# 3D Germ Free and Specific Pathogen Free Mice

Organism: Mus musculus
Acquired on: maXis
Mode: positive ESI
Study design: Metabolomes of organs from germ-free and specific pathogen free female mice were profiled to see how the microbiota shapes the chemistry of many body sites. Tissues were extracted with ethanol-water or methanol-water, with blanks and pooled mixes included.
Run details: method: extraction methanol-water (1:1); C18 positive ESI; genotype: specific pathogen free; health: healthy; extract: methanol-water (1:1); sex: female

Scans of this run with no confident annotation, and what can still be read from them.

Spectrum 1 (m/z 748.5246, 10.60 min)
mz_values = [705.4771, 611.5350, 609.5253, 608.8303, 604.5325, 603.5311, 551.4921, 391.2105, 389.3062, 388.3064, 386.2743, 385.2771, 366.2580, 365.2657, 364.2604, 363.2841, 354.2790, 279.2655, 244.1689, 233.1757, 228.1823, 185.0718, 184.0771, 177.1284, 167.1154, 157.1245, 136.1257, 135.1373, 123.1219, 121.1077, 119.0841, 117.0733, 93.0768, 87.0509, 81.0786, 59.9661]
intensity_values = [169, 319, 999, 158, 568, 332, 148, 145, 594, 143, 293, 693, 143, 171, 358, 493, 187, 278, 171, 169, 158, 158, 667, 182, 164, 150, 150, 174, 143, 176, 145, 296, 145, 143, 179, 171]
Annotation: Tentative composition C41H76NNaO7P+.
Peak assignments: 177.1284: C12H17O+; 233.1757: C12H25O4+; 244.1689: C16H22NO+; 279.2655: C17H36NaO+; 354.2790: C24H36NO+; 385.2771: C28H35N+•; 389.3062: C25H41O3+; 611.5350: C39H72NaO3+

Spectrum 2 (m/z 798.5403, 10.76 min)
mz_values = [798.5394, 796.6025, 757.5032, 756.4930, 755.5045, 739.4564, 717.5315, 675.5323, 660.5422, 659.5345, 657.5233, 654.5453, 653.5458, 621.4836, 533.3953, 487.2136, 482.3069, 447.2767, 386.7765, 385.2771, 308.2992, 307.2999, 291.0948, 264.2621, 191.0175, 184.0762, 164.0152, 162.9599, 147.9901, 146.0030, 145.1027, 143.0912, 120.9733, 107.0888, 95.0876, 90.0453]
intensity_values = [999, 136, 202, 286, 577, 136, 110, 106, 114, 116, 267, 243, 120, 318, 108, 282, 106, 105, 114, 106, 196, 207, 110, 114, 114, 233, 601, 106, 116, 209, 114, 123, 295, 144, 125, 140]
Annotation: Tentative composition C45H78NNaO7P+. This ion alone may not settle the call.

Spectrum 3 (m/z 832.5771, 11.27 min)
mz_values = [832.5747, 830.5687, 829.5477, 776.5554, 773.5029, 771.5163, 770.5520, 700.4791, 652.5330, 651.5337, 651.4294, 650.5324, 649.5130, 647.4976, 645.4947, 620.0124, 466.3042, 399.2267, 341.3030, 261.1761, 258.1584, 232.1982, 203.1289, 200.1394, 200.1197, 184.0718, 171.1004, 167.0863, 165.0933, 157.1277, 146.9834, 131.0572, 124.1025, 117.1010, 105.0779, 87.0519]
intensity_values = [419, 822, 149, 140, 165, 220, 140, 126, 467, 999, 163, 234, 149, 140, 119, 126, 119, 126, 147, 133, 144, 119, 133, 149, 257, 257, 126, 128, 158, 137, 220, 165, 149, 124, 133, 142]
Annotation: Tentatively the lipid PC 38:4 (C46H84NO8P, [M+Na]+). This ion alone may not settle the call.
Peak assignments: 146.9834: C4H4O4P+; 167.0863: C13H11+; 203.1289: C10H19O4+; 341.3030: C21H41O3+; 399.2267: C19H37NaO5P+; 466.3042: C24H46NNaO4P+; 651.4294: C36H62NO7P+•; 652.5330: C42H70NO4+

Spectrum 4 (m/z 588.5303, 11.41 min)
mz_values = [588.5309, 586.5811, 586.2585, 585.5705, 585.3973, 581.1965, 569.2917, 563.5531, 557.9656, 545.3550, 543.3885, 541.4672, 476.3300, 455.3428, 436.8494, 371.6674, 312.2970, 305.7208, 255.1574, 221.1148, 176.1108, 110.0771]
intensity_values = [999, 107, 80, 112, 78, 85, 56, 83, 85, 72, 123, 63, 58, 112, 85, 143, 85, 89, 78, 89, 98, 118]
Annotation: Tentative composition C36H71NNaO3+. This ion alone may not settle the call.

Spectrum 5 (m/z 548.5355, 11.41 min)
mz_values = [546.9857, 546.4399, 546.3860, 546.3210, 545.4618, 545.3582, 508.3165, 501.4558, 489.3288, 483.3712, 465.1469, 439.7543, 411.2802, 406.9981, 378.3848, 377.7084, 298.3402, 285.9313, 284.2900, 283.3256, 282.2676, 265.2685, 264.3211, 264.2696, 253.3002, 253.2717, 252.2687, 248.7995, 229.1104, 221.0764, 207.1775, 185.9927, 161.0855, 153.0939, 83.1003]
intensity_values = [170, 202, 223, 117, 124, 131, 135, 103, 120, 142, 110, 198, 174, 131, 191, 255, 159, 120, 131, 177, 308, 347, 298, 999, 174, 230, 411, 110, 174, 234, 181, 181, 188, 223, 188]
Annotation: The ion is C36H70NO2+. This scan alone may not settle the call. Much of the strong signal is not assigned to this ion.

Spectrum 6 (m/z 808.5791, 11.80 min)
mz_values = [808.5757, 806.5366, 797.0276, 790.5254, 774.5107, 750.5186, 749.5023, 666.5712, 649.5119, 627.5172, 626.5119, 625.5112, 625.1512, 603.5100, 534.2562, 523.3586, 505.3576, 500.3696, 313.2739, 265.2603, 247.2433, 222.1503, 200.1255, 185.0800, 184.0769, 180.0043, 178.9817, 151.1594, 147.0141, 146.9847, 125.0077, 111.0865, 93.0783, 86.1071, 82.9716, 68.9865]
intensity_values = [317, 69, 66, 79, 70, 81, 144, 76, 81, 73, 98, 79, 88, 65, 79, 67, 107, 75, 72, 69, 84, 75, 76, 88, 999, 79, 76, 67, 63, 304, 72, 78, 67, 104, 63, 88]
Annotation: Tentative composition C44H84NNaO8P+.

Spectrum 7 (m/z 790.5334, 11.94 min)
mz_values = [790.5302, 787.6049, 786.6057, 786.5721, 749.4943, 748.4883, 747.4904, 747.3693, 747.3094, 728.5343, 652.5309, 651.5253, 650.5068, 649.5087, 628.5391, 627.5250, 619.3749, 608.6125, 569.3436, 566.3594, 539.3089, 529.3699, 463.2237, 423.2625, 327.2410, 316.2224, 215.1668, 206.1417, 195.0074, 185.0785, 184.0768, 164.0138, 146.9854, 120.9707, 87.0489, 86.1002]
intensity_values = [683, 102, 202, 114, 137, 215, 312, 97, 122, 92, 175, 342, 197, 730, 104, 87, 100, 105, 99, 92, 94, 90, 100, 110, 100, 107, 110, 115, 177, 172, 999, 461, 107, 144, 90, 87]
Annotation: Tentative composition C43H78NNaO8P+.
Peak assignments: 184.0768: C12H10NO+; 215.1668: C15H21N+•; 423.2625: C22H41NaO4P+; 463.2237: C23H37NaO6P+; 539.3089: C27H49NaO7P+; 619.3749: C33H57NaO7P+; 728.5343: C42H76NNaO5P+ (CH2O3 lost); 747.4904: C41H73NaO8P+ (C2H5N lost); 748.4883: C40H72NNaO8P+ (C3H6 lost); 749.4943: C40H73NNaO8P+•; 790.5302: precursor

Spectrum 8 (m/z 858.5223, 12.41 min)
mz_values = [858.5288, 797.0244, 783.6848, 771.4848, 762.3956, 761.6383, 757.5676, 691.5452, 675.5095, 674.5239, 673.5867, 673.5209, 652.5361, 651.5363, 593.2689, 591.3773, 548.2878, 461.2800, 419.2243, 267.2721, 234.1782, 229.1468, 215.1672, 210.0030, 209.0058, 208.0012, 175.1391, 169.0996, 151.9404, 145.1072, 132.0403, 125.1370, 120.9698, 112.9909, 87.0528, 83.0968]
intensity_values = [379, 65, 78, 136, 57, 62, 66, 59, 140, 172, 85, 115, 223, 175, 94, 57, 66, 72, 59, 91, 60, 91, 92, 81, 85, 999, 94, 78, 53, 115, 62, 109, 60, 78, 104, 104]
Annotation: Likely the lipid PS 40:6 (C46H78NO10P, [M+Na]+).
Peak assignments: 673.5867: C45H78NaO2+; 858.5288: precursor

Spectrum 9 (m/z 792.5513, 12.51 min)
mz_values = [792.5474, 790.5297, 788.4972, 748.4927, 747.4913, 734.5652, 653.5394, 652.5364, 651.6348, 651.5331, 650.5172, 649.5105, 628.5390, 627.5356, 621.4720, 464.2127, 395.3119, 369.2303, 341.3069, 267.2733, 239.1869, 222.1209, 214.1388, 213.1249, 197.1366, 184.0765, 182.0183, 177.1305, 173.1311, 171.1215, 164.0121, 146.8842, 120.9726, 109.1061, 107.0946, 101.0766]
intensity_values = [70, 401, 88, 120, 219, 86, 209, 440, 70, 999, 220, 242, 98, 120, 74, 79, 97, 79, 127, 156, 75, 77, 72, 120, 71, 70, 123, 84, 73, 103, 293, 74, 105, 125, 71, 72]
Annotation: Tentative composition C45H79NO8P+.

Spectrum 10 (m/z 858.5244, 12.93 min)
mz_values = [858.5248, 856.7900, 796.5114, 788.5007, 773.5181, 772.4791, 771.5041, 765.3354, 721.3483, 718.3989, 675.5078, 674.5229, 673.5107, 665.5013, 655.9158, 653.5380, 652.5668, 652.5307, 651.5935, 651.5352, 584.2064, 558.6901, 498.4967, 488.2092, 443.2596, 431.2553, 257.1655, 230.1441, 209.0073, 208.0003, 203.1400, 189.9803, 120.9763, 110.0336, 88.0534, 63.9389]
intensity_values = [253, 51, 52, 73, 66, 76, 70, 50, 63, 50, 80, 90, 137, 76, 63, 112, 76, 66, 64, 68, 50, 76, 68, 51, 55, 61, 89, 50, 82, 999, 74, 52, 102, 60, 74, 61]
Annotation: Tentatively the lipid PS 40:6 (C46H78NO10P, [M+Na]+).
Peak assignments: 120.9763: C2HO6+; 203.1400: C12H20NaO+; 209.0073: C9H5O6+; 858.5248: precursor

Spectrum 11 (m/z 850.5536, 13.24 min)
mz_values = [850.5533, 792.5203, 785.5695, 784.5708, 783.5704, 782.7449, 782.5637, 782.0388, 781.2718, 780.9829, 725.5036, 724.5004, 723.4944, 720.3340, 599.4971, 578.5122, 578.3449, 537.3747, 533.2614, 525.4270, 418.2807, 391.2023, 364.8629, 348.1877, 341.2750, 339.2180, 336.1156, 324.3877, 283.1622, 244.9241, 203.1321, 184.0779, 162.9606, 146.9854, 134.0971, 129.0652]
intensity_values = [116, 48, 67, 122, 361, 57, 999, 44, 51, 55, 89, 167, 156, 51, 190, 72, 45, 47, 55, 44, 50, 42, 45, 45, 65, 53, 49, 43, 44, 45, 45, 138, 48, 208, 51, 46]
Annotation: Tentative composition C45H82NNaO10P+. This ion alone may not settle the call.
Peak assignments: 134.0971: C9H12N+; 339.2180: C19H31O5+; 418.2807: C21H40NO7+; 533.2614: C27H43NaO7P+; 537.3747: C29H54NaO7+; 785.5695: C44H82O9P+ (CNNaO lost); 850.5533: precursor

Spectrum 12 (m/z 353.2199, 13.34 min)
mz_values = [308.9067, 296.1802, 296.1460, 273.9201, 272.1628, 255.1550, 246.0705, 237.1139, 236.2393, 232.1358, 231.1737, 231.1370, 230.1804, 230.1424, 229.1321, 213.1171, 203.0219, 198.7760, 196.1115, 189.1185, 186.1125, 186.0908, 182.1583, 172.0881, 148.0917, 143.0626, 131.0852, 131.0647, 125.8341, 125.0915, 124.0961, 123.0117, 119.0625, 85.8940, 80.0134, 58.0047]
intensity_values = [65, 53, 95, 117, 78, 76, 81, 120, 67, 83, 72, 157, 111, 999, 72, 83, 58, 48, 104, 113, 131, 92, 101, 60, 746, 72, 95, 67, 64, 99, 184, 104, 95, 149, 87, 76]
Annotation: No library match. Formula: undetermined. Small ions: 131.0852 C10H11+, 80.0134 C4H2NO+.

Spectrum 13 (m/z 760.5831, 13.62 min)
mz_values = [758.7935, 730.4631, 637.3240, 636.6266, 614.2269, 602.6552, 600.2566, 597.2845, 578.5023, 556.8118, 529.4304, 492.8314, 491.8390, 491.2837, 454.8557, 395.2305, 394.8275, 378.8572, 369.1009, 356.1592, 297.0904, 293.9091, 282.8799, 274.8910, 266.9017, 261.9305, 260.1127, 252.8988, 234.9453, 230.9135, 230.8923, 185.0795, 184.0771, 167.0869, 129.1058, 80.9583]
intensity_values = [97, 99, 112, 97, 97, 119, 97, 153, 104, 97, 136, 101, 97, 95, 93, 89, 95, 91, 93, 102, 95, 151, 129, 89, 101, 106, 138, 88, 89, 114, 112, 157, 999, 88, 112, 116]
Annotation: The ion is C42H83NO8P+.
